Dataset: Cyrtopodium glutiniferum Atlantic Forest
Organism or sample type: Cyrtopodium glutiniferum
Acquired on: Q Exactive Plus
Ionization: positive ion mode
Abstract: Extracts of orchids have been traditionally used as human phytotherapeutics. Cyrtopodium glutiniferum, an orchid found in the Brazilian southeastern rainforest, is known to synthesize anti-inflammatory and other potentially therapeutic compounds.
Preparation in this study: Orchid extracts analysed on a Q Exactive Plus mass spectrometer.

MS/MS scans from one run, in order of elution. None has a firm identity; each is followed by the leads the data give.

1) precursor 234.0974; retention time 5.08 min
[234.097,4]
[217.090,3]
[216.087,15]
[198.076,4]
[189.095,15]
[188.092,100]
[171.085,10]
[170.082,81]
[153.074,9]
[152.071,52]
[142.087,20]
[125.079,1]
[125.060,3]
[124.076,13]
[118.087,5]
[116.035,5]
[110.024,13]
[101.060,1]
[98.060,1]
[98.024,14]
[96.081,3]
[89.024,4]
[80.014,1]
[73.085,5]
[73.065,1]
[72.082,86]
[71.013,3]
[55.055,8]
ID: Tentatively CC(C)C(NC(=O)C(O)CC(=O)O)C(=O)O or a related isomer (C9H15NO6, [M+H]+). Class: Carboxylic acids and derivatives. (p = 0.52).
Annotated peaks: 234.097 = C9H16NO6+ precursor; 216.087 = C9H14NO5+ loss of H2O; 188.092 = C8H14NO4+ loss of CH2O2; 170.082 = C8H12NO3+ loss of CH2O2 + H2O; 152.071 = C8H10NO2+ loss of CH6O4; 142.087 = C7H12NO2+ loss of C2H4O4; 124.076 = C7H10NO+ loss of C2H6O5; 118.087 = C5H12NO2+ loss of C4H4O4; 116.035 = C4H6NO3+ loss of C5H10O3; 110.024 = C5H4NO2+ loss of C4H12O4; 98.024 = C4H4NO2+ loss of C5H12O4; 89.024 = C3H5O3+ loss of C6H11NO3; 72.082 = C4H10N+ loss of C5H6O6; 55.055 = C4H7+ loss of C5H9NO6
Structure candidates for C9H15NO6 [M+H]+, most likely first: CC(C)C(NC(=O)C(O)CC(=O)O)C(=O)O (0.49); CC(C)C(NC(=O)CC(O)C(=O)O)C(=O)O (0.15); none of these (0.36)

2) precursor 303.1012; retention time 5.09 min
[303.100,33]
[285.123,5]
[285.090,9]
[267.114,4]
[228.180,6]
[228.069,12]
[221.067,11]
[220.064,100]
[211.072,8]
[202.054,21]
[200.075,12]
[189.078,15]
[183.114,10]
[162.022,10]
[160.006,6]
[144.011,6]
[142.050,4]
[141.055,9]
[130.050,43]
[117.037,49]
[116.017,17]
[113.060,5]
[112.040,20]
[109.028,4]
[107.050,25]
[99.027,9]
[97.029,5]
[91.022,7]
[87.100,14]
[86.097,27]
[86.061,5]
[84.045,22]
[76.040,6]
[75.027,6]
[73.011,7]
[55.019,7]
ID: Precursor loses C2H5NO2 to 228.069. Candidate ion formulas, none certain: C12H19N2O5S+, score 0.88. If right, neutral C12H18N2O5S, [M+H]+. Assuming C12H19N2O5S+: fragment formulas: 228.069 C10H14NO3S+, 220.064 C8H14NO4S+, 211.072 C9H11N2O4+, 202.054 C8H12NO3S+, 200.075 C9H14NO2S+, 183.114 C9H15N2O2+, 160.006 C5H6NO3S+, 144.011 C5H6NO2S+, 142.050 C6H8NO3+, 141.055 C7H9O3+, 130.050 C5H8NO3+, 117.037 C5H9OS+, 116.017 C4H6NOS+, 113.060 C6H9O2+, 112.040 C5H6NO2+, 109.028 C6H5O2+, 107.050 C7H7O+, 99.027 C5H7S+, 97.029 C5H5O2+, 91.022 C3H7OS+, 86.097 C5H12N+, 86.061 C4H8NO+, 84.045 C4H6NO+, 76.040 C2H6NO2+, 75.027 C3H7S+, 73.011 C3H5S+, 55.019 C3H3O+.

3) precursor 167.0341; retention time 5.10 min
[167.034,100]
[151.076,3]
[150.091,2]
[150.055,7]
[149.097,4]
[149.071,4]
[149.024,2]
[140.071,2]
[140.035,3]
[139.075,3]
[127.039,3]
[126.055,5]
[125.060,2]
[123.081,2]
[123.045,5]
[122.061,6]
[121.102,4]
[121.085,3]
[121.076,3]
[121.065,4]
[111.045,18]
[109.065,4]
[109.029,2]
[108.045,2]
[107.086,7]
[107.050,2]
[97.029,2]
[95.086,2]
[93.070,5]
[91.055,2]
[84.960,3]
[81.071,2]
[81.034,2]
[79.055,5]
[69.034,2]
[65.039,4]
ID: Likely formula C8H6O4 ([M+H]+, ion C8H7O4+).
